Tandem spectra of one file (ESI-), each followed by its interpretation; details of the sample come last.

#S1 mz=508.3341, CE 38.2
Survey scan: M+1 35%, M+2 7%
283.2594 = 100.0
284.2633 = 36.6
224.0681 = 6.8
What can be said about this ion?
Best ion formula, uncertain: C25H51NO7P-. This scan alone may not settle the call. It comes off at 2.1 min.

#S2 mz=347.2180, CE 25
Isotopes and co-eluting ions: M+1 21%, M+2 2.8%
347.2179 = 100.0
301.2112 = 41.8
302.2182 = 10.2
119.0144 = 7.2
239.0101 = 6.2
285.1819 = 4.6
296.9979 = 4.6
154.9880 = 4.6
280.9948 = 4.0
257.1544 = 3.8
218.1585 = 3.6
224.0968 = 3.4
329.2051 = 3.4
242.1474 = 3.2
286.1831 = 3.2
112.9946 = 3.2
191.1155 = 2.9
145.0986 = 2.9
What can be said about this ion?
Neutral losses: CH2O2 to 301.2112. Candidate ion formulas, none certain: C16H31N2O6- (score 0.27, explains 30%). It comes off at 5.2 min.

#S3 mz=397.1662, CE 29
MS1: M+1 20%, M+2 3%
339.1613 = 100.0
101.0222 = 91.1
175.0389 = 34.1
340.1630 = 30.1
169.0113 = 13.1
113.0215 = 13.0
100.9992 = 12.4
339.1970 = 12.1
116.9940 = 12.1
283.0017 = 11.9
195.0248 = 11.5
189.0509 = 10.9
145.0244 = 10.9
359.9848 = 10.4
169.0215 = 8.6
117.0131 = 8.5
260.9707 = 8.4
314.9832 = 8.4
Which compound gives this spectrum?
No annotation. It comes off at 6.1 min.

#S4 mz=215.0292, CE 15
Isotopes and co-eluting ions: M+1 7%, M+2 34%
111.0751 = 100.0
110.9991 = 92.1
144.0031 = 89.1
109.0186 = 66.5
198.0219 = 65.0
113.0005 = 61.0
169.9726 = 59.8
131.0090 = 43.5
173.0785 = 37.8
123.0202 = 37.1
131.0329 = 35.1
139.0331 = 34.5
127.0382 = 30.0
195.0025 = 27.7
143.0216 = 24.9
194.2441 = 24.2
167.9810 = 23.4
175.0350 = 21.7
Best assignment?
Neutral losses: C2H7N to 169.9726. It comes off at 6.3 min.

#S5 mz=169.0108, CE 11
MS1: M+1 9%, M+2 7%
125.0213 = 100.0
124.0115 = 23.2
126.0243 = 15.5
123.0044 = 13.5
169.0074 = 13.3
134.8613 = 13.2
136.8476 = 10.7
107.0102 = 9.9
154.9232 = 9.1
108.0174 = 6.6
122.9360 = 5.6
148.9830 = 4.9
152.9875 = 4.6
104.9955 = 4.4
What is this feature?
Neutral losses: CO2 to 125.0213, CH2O2 to 123.0044. It comes off at 9.3 min.

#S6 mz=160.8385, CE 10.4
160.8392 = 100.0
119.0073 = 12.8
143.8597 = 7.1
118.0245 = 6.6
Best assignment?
Likely inorganic or metal-containing ion. This scan alone may not settle the call. (p = 0.76). It comes off at 12.8 min.

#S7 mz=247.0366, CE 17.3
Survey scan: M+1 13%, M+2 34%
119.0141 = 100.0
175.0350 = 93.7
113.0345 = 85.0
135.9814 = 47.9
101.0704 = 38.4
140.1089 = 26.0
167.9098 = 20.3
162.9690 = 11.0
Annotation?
Low-mass fragments fit 113.0345 C4H5N2O2-, 101.0704 C4H9N2O-. It comes off at 13.0 min.

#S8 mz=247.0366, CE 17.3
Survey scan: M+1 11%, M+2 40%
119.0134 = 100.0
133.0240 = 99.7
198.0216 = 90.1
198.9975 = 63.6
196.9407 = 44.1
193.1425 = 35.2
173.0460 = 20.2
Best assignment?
Candidate ion formulas, none certain: C8H11N2O5S- (score 0.20, explains 54%). It comes off at 17.1 min.

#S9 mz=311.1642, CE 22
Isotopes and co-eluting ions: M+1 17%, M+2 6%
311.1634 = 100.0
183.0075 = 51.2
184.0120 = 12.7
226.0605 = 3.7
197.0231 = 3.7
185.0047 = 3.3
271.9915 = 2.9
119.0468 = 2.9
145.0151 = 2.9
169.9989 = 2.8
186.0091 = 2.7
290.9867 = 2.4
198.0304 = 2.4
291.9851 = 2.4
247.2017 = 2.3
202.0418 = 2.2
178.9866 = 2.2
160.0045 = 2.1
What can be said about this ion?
Candidate ion formulas, none certain: C20H23O3- (score 0.43, explains 36%). It comes off at 19.5 min.

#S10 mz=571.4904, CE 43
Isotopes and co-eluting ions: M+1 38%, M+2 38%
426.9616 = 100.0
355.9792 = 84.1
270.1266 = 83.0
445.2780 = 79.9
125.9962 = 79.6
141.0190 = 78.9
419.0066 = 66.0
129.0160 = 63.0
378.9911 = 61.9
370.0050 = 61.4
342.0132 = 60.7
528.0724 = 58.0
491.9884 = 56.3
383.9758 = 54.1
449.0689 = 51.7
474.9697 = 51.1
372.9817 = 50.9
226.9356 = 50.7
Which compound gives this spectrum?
Best ion formula, uncertain: C34H67O6-. Much of the strong signal is not assigned to this ion. It comes off at 19.6 min.

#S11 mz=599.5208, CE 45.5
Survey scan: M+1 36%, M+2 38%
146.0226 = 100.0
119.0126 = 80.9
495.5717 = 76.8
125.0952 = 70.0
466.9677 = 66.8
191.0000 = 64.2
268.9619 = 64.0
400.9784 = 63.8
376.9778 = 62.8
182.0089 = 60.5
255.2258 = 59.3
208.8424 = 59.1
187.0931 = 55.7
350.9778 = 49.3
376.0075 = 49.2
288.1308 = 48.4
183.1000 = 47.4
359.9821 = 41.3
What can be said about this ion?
Best ion formula, uncertain: C36H71O6-. Much of the strong signal is not assigned to this ion. It comes off at 19.8 min.

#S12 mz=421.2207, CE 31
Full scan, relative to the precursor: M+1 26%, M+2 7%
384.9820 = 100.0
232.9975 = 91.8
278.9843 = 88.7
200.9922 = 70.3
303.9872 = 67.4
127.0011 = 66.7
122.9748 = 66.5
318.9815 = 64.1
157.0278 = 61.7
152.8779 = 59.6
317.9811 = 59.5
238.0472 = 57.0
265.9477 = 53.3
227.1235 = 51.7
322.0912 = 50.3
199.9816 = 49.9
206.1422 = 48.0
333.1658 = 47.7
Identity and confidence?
Best ion formula, uncertain: C23H33O7-. Much of the strong signal is not assigned to this ion. It comes off at 21.5 min.

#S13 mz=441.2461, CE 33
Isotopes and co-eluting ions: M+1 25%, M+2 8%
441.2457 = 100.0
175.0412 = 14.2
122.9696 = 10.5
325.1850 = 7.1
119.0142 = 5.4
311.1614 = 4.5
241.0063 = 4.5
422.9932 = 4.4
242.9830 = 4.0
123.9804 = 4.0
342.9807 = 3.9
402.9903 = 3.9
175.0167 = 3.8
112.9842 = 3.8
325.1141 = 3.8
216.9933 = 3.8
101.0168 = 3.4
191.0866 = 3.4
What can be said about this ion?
Best ion formula, uncertain: C23H37O8-. This ion alone may not settle the call. It comes off at 21.6 min.

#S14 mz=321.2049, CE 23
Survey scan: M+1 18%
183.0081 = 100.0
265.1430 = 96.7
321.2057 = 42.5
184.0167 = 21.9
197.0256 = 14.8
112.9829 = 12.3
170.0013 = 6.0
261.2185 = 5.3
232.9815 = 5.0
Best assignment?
Best ion formula, uncertain: C19H29O4-. This ion alone may not settle the call. Much of the strong signal is not assigned to this ion. It comes off at 21.6 min.

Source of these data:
Organism or sample type: Homo sapiens
Instrument: Agilent 6550 QTOF
Sample metadata: clinical group: unexplained infertility; method: HILIC negative mode; material: follicular fluid; sample source: Follicular fluid; fertility status: UI
Project: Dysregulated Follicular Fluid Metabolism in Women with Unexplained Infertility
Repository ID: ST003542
